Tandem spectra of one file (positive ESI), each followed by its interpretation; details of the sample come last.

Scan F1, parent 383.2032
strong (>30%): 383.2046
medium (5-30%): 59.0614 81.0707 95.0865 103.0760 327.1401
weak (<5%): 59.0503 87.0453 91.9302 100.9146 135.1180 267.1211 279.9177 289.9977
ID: Likely Tributyl citrate, CCCCOC(=O)CC(O)(CC(=O)OCCCC)C(=O)OCCCC (C18H32O7, [M+Na]+). A better scan would help confirm this. Eluted at 468 s.
Annotated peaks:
- 59.0503: C3H7O+
- 81.0707: C6H9+
- 87.0453: C4H7O2+
- 95.0865: C7H11+
- 103.0760: C5H11O2+ from *C(=O)OCCCC
- 135.1180: C10H15+
- 267.1211: C12H20NaO5+
- 383.2046: precursor
Structure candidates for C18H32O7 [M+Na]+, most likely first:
- Tributyl citrate, CCCCOC(=O)CC(O)(CC(=O)OCCCC)C(=O)OCCCC: 73%
- other: 27%

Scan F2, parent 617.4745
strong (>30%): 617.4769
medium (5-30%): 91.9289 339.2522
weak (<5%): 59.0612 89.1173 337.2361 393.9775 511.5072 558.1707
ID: Tentative composition C36H66NaO6+. A better scan would help confirm this. Eluted at 466 s.
Annotated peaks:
- 337.2361: C18H34NaO4+
- 339.2522: C18H36NaO4+
- 617.4769: precursor

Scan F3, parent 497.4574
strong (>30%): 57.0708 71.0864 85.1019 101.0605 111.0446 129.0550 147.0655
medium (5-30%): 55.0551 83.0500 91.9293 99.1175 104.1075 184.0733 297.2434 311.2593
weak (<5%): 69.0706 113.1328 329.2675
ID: Ion formula C31H61O4+; adduct and structure open. Class: Fatty Acyls. A better scan would help confirm this. Eluted at 463 s.
Annotated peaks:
- 55.0551: C4H7+
- 57.0708: C4H9+
- 69.0706: C5H9+
- 71.0864: C5H11+
- 83.0500: C5H7O+
- 85.1019: C6H13+
- 99.1175: C7H15+
- 101.0605: C5H9O2+
- 111.0446: C6H7O2+
- 113.1328: C8H17+
- 129.0550: C6H9O3+
- 147.0655: C6H11O4+
- 297.2434: C18H33O3+
- 311.2593: C19H35O3+

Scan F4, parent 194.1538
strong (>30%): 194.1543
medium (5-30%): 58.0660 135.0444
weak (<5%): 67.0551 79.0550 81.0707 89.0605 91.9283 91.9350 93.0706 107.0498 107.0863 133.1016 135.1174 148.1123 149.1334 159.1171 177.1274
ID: Likely formula C12H19NO ([M+H]+, ion C12H20NO+). Eluted at 467 s.

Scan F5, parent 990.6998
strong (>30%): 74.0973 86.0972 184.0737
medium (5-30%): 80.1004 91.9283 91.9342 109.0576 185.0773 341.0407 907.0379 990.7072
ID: Low-mass fragments fit 86.0972 C5H12N+, 74.0973 C4H12N+. Eluted at 469 s.

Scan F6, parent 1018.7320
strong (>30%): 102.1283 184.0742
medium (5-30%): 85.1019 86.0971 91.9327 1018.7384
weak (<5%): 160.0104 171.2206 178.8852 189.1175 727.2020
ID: Low-mass fragments fit 102.1283 C6H16N+, 86.0971 C5H12N+, 85.1019 C6H13+. Eluted at 466 s.

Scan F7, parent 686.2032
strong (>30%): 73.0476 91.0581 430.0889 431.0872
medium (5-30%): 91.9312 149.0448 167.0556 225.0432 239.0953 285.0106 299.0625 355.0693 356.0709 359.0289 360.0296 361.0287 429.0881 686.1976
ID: Reads as siloxane background ion. Eluted at 459 s.

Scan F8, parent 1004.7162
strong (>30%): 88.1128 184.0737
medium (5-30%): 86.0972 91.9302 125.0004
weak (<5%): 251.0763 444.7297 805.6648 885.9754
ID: Low-mass fragments fit 88.1128 C5H14N+, 86.0972 C5H12N+. Eluted at 467 s.

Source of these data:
Species: Homo sapiens
Instrument: Q-Exactive
Preparation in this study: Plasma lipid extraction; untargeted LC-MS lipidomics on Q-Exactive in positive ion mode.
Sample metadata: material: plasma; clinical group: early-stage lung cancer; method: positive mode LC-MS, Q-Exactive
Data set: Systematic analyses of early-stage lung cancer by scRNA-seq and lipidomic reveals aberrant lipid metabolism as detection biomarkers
